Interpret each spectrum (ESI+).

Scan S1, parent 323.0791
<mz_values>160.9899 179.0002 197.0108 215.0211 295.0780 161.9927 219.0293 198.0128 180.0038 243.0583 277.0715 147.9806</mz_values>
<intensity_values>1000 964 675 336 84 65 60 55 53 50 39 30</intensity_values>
Reads as metal adduct ion. It comes off at 277 s.

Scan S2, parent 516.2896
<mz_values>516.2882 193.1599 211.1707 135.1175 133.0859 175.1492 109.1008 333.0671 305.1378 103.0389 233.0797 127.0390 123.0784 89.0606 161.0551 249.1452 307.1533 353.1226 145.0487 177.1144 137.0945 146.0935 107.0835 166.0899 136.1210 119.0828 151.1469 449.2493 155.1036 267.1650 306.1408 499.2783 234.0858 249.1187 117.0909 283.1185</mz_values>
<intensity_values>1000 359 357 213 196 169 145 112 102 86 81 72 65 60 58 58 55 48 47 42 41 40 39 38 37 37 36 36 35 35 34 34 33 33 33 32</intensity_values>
Small ions: 103.0389 C4H7O3+, 89.0606 C4H9O2+. It comes off at 235 s.

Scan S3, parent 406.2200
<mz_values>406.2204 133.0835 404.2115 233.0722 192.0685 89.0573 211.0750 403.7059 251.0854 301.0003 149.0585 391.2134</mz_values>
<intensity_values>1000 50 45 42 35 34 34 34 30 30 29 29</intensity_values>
Tentative composition C18H36N3O3S2+. Another ion of the same compound would help confirm this. It comes off at 220 s.

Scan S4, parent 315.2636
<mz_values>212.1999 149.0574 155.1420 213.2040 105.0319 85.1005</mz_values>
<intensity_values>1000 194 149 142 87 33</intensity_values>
<annotation>"C13H26NO+" "" "C10H19O+" "" "C7H5O+" ""</annotation>
[M+H]+ of C17H34N2O3; best candidate, uncertain: 2-[3-(decanoylamino)propyl-dimethylazaniumyl]acetate, CCCCCCCCCC(=O)NCCC[N+](C)(C)CC(=O)[O-]. It comes off at 269 s.
Possible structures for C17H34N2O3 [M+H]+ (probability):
  2-[3-(decanoylamino)propyl-dimethylazaniumyl]acetate, CCCCCCCCCC(=O)NCCC[N+](C)(C)CC(=O)[O-], p=0.51
  other, p=0.49

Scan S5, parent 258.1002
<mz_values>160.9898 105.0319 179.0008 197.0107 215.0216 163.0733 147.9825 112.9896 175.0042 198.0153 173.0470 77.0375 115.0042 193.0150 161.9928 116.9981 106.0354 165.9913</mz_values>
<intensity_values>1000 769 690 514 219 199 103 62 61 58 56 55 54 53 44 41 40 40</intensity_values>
Reads as metal adduct ion. It comes off at 273 s.

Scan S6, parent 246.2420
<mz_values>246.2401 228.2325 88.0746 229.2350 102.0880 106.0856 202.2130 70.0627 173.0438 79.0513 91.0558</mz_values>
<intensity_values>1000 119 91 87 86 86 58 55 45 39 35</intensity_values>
Ion formula C14H32NO2+; adduct and structure open. A better scan would help confirm this. It comes off at 270 s.

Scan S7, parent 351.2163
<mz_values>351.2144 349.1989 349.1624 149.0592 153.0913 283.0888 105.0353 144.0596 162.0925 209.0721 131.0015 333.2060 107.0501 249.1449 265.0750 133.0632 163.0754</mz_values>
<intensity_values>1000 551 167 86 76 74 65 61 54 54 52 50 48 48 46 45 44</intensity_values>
Tentative composition C20H31O5+. A better scan would help confirm this. It comes off at 250 s.

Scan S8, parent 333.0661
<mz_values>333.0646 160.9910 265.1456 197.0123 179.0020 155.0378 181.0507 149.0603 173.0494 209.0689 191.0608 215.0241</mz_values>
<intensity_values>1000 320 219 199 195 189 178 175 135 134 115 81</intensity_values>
<annotation>"C12H14N4NaO4S+ precursor" "" "" "" "" "" "" "C9H9O2+" "C5H9N4OS+" "" "" ""</annotation>
[M+Na]+ of C12H14N4O4S; probably Sulfadimethoxine, COc1cc(NS(=O)(=O)c2ccc(N)cc2)nc(OC)n1 or a near isomer. Another ion of the same compound would help confirm this. It comes off at 235 s.

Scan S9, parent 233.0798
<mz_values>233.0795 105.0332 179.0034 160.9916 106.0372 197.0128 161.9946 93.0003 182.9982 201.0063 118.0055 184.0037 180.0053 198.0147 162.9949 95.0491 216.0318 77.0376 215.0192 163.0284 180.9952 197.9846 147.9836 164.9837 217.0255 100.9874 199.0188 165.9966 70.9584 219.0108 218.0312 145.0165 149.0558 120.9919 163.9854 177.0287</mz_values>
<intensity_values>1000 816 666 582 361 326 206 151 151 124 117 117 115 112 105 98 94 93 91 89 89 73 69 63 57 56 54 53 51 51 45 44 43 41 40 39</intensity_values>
[M+Na]+ of C11H14O4; best candidate, uncertain: 2-(2-Hydroxyethoxy)ethyl benzoate, O=C(OCCOCCO)c1ccccc1. Some main peaks are unassigned, so the spectrum may be mixed. It comes off at 226 s.

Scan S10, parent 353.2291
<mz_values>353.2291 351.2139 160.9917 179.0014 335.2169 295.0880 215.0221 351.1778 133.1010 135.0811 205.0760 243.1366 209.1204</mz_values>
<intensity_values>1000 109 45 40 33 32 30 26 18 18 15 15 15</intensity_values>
Tentative composition C18H34NaO5+. A better scan would help confirm this. It comes off at 278 s.

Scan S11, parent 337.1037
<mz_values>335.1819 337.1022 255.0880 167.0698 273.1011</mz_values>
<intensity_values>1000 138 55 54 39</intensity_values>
Ion formula C18H18NaO5+; adduct and structure open. Another ion of the same compound would help confirm this. Some main peaks are unassigned, so the spectrum may be mixed. It comes off at 262 s.

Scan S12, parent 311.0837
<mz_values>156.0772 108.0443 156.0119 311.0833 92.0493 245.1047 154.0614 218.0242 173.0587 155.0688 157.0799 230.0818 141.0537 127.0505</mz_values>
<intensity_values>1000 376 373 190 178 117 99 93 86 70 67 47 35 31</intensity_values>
<annotation>"C6H10N3O2+" "C6H6NO+" "C6H6NO2S+" "C12H15N4O4S+ precursor" "C6H6N+" "C12H13N4O2+" "C6H8N3O2+" "C6H8N3O4S+" "" "" "" "" "" ""</annotation>
[M+H]+ of C12H14N4O4S; a weak lead is Sulfadimethoxine, COc1cc(NS(=O)(=O)c2ccc(N)cc2)nc(OC)n1 or something close to it. A better scan would help confirm this. It comes off at 234 s.
Possible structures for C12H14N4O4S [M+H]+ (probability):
  Sulfadimethoxine, COc1cc(NS(=O)(=O)c2ccc(N)cc2)nc(OC)n1, p=0.40
  Sulfadoxine, COc1ncnc(NS(=O)(=O)c2ccc(N)cc2)c1OC, p=0.10
  sulphamoprine, COc1cc(OC)nc(NS(=O)(=O)c2ccc(N)cc2)n1, p=0.09
  other, p=0.41

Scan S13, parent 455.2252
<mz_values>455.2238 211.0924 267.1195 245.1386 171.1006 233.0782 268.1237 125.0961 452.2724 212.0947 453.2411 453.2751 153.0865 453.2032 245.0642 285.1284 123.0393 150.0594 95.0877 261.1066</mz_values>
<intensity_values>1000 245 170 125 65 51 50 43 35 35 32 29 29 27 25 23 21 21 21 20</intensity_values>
<annotation>"C21H36NaO9+ precursor" "C9H16NaO4+" "C12H20NaO5+" "" "" "C11H14NaO4+" "" "C8H13O+" "" "" "" "" "" "" "" "C12H22NaO6+" "" "" "" ""</annotation>
Tentative composition C21H36NaO9+. It comes off at 286 s.

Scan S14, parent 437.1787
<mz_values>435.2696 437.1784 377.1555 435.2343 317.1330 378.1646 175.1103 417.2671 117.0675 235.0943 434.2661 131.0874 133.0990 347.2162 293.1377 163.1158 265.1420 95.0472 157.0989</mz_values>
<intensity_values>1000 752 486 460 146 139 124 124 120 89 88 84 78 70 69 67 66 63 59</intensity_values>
C20H30NaO9+; most likely C20H30O9 as [M+Na]+. No structure assigned. It comes off at 282 s.

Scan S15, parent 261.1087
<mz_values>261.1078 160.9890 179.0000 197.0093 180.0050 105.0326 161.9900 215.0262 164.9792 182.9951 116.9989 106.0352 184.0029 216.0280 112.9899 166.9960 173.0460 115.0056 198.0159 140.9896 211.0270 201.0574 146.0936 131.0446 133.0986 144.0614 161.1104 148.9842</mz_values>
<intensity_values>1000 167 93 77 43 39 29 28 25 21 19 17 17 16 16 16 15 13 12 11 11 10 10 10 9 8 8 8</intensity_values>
Tentative composition C13H18NaO4+. Another ion of the same compound would help confirm this. It comes off at 273 s.

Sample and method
Sample origin: Homo sapiens
Acquired on: maXis
Clinical group: pregnant
Material: rectal swab
Method: C18 RP-UHPLC, positive, Bruker maXis Impact
Treatment: before probiotic supplement
Title: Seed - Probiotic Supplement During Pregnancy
